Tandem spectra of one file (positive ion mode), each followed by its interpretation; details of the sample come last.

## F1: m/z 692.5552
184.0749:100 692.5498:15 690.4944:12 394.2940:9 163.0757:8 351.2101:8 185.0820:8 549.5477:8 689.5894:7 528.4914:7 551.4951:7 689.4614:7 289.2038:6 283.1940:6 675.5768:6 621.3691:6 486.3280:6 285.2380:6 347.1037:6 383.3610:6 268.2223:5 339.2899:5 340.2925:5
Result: Tentatively the lipid PC O-30:0 (C38H78NO7P, [M+H]+). This scan alone may not settle the call. Estimated probability 0.67. tR 9.8 min.
Peak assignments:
  163.0757 = C10H11O2+
  184.0749 = C12H10NO+
  339.2899 = C21H39O3+
  692.5498 = C38H79NO7P+ (precursor)

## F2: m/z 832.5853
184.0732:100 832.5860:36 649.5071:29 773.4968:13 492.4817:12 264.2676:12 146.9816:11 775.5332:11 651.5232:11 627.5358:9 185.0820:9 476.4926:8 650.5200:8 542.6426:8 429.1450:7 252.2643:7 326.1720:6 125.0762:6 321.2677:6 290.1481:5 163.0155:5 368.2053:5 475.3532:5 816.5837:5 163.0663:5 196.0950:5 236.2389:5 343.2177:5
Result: Ion C48H83NO8P+, likely [M+H]+ of C48H82NO8P; structure open. Estimated probability 0.87. tR 9.8 min.
Peak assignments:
  163.0155 = C5H8O4P+
  184.0732 = C5H15NO4P+
  264.2676 = C18H34N+
  326.1720 = C13H29NO6P+
  429.1450 = C23H26O6P+
  475.3532 = C26H52O5P+
  627.5358 = C41H71O4+
  832.5860 = C48H83NO8P+ (precursor)

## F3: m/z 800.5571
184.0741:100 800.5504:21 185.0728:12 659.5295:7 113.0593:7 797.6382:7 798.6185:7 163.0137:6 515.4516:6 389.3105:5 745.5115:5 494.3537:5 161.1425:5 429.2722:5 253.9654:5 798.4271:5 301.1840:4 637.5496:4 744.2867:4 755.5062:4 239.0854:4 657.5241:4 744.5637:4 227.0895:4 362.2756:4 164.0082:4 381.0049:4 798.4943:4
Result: Tentative composition C47H79NO7P+. tR 10.5 min.

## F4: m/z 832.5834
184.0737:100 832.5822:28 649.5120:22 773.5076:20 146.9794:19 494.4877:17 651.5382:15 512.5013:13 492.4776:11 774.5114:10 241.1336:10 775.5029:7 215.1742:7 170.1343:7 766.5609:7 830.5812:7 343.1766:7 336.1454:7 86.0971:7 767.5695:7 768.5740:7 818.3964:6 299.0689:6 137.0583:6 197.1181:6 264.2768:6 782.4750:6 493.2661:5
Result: Ion C48H83NO8P+, likely [M+H]+ of C48H82NO8P; structure open. Estimated probability 0.81. tR 9.8 min.
Peak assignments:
  86.0971 = C5H12N+
  184.0737 = C5H15NO4P+
  299.0689 = C20H11O3+
  492.4776 = C32H62NO2+
  512.5013 = C32H66NO3+
  651.5382 = C46H69NO+•
  773.5076 = C45H74O8P+ (C3H9N lost)
  832.5822 = C48H83NO8P+ (precursor)

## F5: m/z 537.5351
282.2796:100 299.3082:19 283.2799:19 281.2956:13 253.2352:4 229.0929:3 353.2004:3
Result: [M+H]+ of C34H68N2O2; a weak lead is N-[2-(hexadecanoylamino)ethyl]hexadecanamide, CCCCCCCCCCCCCCCC(=O)NCCNC(=O)CCCCCCCCCCCCCCC or something close to it. Class: Fatty Acyls. This scan alone may not settle the call. Estimated probability 0.59. tR 10.0 min.
Peak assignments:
  281.2956 = C18H37N2+
  282.2796 = C18H36NO+
Structure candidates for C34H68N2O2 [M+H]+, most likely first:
  N-[2-(hexadecanoylamino)ethyl]hexadecanamide, CCCCCCCCCCCCCCCC(=O)NCCNC(=O)CCCCCCCCCCCCCCC: 0.59
  none of these: 0.41

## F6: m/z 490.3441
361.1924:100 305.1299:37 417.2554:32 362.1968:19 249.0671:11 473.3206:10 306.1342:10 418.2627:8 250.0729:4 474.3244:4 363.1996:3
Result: Tentative composition C29H49NO3P+. Class: Benzene and substituted derivatives. This scan alone may not settle the call. Estimated probability 0.76. tR 9.8 min.
Peak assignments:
  249.0671 = C13H14O3P+
  305.1299 = C17H22O3P+ (C12H27N lost)
  361.1924 = C21H30O3P+ (C8H19N lost)
  417.2554 = C25H38O3P+ (C4H11N lost)
Structure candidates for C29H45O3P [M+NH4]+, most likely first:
  bis(2,4-ditert-butylphenyl) methyl phosphite, COP(Oc1ccc(C(C)(C)C)cc1C(C)(C)C)Oc1ccc(C(C)(C)C)cc1C(C)(C)C: 0.29
  CC(C)(C)c1ccc(OP(C)(=O)Oc2ccc(C(C)(C)C)cc2C(C)(C)C)c(C(C)(C)C)c1: 0.08
  none of these: 0.63

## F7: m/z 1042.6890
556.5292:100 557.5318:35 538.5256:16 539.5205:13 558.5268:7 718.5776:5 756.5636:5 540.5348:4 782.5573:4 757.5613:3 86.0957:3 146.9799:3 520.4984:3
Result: Tentative composition C52H100NO19+. Some main peaks are unassigned, so the spectrum may be mixed. tR 9.7 min.

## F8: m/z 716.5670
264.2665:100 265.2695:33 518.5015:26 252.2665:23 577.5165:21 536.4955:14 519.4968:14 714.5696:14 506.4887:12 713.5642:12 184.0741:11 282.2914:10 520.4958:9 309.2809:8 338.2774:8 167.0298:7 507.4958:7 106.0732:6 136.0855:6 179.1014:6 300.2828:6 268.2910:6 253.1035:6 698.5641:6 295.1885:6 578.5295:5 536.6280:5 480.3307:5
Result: Composition C40H78NO9+; not identified further. tR 10.6 min.

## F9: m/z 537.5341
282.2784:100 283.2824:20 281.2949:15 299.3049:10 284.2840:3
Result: [M+H]+ of C34H68N2O2; a weak lead is N-[2-(hexadecanoylamino)ethyl]hexadecanamide, CCCCCCCCCCCCCCCC(=O)NCCNC(=O)CCCCCCCCCCCCCCC or something close to it. Estimated probability 0.68. tR 10.1 min.
Peak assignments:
  281.2949 = C18H37N2+
  282.2784 = C18H36NO+
  299.3049 = C18H39N2O+
Structure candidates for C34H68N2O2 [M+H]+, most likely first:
  N-[2-(hexadecanoylamino)ethyl]hexadecanamide, CCCCCCCCCCCCCCCC(=O)NCCNC(=O)CCCCCCCCCCCCCCC: 0.68
  none of these: 0.32

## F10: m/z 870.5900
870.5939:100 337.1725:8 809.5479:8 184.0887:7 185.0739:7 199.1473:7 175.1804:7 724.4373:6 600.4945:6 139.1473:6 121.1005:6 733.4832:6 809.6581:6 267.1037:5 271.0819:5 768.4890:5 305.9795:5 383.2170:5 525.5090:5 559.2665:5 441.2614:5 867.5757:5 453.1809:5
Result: Probably Hex2Cer 33:1;O2, C45H85NO13, as [M+Na]+. Another ion of the same compound would help confirm this. Estimated probability 0.70. tR 10.1 min.
Peak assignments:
  121.1005 = C9H13+
  139.1473 = C10H19+
  184.0887 = C13H12O+•
  199.1473 = C15H19+
  267.1037 = C20H13N+•
  271.0819 = C12H15O7+
  600.4945 = C36H67NNaO4+
  768.4890 = C39H71NNaO12+ (C6H14O lost)
  870.5939 = C45H85NNaO13+ (precursor)

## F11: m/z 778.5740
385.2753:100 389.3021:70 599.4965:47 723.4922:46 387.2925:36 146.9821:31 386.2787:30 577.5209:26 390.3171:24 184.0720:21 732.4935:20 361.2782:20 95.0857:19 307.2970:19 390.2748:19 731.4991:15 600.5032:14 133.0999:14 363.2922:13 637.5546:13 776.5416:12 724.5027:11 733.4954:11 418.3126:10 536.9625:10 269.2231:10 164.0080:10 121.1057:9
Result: Tentative composition C45H81NO7P+. tR 10.2 min.

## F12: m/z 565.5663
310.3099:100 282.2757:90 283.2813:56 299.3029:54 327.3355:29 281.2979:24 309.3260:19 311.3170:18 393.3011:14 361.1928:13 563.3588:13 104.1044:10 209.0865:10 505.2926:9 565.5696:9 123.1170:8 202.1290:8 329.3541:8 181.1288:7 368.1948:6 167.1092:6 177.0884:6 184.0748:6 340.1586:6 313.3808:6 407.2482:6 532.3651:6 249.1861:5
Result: Ion C36H73N2O2+, likely [M+H]+ of C36H72N2O2; structure open. Some main peaks are unassigned, so the spectrum may be mixed. tR 9.8 min.

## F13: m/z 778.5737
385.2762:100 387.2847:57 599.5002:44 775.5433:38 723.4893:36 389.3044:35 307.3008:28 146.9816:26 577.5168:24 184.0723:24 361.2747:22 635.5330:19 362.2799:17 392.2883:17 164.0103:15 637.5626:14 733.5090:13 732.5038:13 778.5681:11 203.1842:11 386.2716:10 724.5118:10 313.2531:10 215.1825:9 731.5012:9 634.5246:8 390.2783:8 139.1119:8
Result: Tentative composition C45H81NO7P+. Class: Glycerophospholipids. Estimated probability 0.74. tR 10.2 min.
Peak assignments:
  139.1119 = C9H15O+
  164.0103 = C4H7NO4P+
  184.0723 = C5H15NO4P+
  313.2531 = C22H33O+
  361.2747 = C23H37O3+
  362.2799 = C19H41NO3P+
  385.2762 = C28H35N+•
  389.3044 = C25H41O3+
  390.2783 = C27H36NO+
  577.5168 = C37H69O4+
  599.5002 = C39H67O4+ (C6H14NO3P lost)
  778.5681 = C45H81NO7P+ (precursor)

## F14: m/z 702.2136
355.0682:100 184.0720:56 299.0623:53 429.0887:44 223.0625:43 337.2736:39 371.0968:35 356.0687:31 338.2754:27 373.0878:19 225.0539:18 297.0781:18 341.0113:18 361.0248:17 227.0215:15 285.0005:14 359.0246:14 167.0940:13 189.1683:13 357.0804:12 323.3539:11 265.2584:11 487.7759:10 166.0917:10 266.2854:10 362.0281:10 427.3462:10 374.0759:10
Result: Reads as siloxane background ion. This scan alone may not settle the call. Estimated probability 0.93. tR 10.1 min.

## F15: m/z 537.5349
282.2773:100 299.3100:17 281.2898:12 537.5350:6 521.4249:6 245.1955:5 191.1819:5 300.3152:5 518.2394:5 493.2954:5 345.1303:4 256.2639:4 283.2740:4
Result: Composition C34H69N2O2+; not identified further. This scan alone may not settle the call. tR 10.0 min.

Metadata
Sample origin: Homo sapiens
Instrument: maXis
Preparation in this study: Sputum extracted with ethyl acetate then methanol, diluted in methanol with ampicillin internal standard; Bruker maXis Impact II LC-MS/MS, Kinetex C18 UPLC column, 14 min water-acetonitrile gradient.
Material: sputum
Clinical group: cystic fibrosis
Extract: ethyl acetate and methanol
Method: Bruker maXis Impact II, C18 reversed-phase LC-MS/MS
Project: Longitudinal CF Sputum Samples
Accession: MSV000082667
